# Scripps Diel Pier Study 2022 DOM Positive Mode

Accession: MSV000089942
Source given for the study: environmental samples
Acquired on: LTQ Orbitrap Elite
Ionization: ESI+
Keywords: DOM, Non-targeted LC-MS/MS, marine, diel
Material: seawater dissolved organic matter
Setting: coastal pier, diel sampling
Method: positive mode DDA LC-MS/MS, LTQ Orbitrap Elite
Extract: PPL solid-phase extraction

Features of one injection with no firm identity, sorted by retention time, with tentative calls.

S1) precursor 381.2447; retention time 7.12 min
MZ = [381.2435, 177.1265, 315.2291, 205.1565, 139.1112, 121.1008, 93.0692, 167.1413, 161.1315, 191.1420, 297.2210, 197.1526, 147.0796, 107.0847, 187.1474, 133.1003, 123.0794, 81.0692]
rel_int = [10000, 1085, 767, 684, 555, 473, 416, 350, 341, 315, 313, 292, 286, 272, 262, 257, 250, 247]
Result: By mass alone: 161.1315 C12H17+, 139.1112 C9H15O+, 133.1003 C10H13+, 121.1008 C9H13+, 107.0847 C8H11+, 93.0692 C7H9+, 81.0692 C6H9+. No formula scored well. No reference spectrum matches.

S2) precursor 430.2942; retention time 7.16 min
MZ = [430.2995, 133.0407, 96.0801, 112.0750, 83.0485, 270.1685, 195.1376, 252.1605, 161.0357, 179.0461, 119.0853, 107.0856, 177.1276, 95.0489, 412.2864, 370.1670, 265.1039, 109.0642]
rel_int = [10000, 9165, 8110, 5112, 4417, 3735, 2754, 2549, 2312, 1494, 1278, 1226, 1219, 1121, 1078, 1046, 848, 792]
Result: By mass alone: 119.0853 C9H11+, 112.0750 C6H10NO+, 109.0642 C7H9O+, 107.0856 C8H11+, 96.0801 C6H10N+, 95.0489 C6H7O+. No formula scored well. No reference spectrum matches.

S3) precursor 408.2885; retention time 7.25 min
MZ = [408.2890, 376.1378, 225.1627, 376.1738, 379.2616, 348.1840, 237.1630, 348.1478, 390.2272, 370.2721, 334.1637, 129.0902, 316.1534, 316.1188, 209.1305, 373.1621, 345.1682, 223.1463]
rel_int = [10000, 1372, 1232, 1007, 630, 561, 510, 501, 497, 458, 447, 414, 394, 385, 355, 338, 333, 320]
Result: Fragment formulas: 379.2616 C26H35O2+, 370.2721 C24H36NO2+, 237.1630 C18H21+, 225.1627 C17H21+. Tentative composition C27H38NO2+.

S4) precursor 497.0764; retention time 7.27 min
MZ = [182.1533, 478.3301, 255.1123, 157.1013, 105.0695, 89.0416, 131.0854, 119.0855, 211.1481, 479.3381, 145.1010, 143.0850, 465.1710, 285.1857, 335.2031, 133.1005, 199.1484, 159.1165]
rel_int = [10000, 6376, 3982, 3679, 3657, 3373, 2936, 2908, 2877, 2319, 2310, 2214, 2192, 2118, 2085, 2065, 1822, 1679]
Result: By mass alone: 159.1165 C12H15+, 145.1010 C11H13+, 143.0850 C11H11+, 133.1005 C10H13+, 131.0854 C10H11+, 119.0855 C9H11+, 105.0695 C8H9+. No formula scored well. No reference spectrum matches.

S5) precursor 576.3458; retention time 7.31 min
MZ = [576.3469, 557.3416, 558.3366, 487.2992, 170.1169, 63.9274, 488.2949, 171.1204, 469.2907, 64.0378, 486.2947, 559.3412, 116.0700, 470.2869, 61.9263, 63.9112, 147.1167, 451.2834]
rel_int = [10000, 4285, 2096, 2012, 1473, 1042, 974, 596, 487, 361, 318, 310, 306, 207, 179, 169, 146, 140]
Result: By mass alone: 170.1169 C9H16NO2+, 116.0700 C5H10NO2+. No formula scored well. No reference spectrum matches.

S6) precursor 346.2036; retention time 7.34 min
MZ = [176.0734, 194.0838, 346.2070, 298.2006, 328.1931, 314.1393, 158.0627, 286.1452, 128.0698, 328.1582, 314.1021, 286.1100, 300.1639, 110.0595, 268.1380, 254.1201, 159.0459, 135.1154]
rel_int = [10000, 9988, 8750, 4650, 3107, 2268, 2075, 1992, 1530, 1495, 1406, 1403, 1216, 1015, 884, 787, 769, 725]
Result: Precursor loses H2O to 328.1931, CH4S to 298.2006. Tentative composition C17H32NO4S+. A better scan would help confirm this. (p = 0.84)

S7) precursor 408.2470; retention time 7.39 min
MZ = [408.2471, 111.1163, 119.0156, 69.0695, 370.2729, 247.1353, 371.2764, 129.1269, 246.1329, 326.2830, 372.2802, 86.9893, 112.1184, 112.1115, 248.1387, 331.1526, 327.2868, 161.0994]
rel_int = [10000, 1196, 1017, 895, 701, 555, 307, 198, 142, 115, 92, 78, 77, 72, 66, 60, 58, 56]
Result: By mass alone: 129.1269 C8H17O+, 112.1115 C7H14N+, 111.1163 C8H15+, 69.0695 C5H9+. No formula scored well. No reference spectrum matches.

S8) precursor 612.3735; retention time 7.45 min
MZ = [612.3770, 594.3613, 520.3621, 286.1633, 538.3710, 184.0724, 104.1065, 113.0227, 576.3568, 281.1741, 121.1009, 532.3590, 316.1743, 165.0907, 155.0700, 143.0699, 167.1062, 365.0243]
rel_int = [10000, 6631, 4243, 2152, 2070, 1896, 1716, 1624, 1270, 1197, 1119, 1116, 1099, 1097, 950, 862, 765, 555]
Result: Precursor loses H2O to 594.3613, C2H2O3 to 538.3710. Formula candidates: C32H54NO10+ 0.89. If C32H54NO10+: main product ions: 594.3613 C32H52NO9+, 538.3710 C30H52NO7+, 520.3621 C30H50NO6+, 286.1633 C14H24NO5+. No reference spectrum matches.
